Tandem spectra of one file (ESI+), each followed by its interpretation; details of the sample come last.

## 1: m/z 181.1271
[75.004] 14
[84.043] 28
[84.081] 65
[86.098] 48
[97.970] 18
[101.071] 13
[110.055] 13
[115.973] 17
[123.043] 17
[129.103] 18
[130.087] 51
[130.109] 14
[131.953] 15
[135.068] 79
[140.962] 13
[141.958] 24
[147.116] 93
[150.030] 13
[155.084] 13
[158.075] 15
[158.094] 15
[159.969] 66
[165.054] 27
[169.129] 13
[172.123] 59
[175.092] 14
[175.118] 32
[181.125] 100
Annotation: Unknown. Retention time: 66 s.

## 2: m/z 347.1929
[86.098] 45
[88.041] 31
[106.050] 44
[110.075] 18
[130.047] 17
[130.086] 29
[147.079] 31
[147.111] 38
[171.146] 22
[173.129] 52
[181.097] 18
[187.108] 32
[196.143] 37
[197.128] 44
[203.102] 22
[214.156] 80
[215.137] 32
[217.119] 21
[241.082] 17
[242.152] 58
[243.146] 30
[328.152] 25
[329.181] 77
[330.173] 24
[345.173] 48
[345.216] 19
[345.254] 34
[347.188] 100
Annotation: Precursor loses H2O to 329.181. Low-mass fragments fit 88.041 C3H6NO2+, 86.098 C5H12N+. Commonly read as 86.098 (leucine or isoleucine immonium), though other structures fit. Tentative formulas, best first: C14H27N4O6+ 0.28. Retention time: 66 s.

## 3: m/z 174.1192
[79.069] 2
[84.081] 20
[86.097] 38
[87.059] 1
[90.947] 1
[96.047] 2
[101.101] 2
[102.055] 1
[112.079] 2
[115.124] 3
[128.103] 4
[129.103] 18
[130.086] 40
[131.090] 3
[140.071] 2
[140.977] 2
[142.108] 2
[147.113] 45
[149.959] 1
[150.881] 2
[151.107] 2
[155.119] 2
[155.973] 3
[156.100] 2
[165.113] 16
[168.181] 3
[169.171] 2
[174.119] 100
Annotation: Low-mass fragments fit 115.124 C6H15N2+. Retention time: 67 s.

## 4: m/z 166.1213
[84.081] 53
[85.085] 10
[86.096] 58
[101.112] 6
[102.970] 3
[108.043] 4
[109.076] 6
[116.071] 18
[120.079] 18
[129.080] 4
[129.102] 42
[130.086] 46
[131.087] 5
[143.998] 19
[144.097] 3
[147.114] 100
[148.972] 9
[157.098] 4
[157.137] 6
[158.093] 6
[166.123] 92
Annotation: Precursor loses C2H6O to 120.079. Low-mass fragments fit 86.096 C5H12N+, 84.081 C5H10N+. Commonly read as 86.096 (leucine or isoleucine immonium), 84.081 (lysine or pipecolate immonium), though other structures fit. Retention time: 67 s.

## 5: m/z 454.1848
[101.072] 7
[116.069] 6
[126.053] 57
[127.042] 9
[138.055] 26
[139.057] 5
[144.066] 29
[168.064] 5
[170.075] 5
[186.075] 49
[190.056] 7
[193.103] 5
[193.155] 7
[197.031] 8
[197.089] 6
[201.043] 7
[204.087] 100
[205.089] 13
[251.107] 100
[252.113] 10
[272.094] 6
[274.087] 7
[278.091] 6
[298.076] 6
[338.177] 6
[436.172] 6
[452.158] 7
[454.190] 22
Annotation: Precursor loses C8H13NO5 to 251.107. Low-mass fragments fit 101.072 C4H9N2O+. Tentative formulas, best first: C21H24N7O5+ 0.13. Retention time: 68 s.

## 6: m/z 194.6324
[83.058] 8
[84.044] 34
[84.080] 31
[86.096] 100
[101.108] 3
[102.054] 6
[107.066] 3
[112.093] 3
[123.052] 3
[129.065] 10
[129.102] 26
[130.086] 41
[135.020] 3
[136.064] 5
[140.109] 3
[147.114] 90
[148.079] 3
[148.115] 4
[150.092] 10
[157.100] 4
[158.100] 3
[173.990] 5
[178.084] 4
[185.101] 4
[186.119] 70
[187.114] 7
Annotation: Unknown. Retention time: 68 s.

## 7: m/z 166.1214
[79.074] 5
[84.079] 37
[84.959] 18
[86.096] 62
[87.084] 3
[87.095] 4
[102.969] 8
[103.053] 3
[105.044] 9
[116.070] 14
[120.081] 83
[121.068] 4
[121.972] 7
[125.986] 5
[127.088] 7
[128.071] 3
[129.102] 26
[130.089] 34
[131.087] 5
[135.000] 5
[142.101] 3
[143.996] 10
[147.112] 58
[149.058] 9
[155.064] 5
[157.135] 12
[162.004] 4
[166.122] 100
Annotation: Low-mass fragments fit 120.081 C8H10N+, 86.096 C5H12N+. Commonly read as 120.081 (phenylalanine immonium), 86.096 (leucine or isoleucine immonium), though other structures fit. Retention time: 68 s.

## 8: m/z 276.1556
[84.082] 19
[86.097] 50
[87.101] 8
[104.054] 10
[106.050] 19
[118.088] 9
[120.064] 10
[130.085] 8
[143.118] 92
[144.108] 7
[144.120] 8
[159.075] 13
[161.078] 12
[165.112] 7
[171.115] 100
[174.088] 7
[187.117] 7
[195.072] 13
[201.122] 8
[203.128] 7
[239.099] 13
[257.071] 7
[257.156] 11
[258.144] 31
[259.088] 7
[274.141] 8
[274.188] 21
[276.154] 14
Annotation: Precursor loses H2O to 258.144. Best ion formula, uncertain: C11H22N3O5+. Estimated probability 0.60. Retention time: 69 s.

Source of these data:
Source: Mus musculus
MS platform: maXis
Method: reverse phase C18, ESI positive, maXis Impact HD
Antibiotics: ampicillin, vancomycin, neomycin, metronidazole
Extract: ethanol-water (9:1)
Strain: C57Bl/6
Genotype: Cd8a knockout
Health: NASH, obesity, HCC,CD8KO, ABX
Time: 11 months
Material: feces
Treatment: high-fat diet
Project: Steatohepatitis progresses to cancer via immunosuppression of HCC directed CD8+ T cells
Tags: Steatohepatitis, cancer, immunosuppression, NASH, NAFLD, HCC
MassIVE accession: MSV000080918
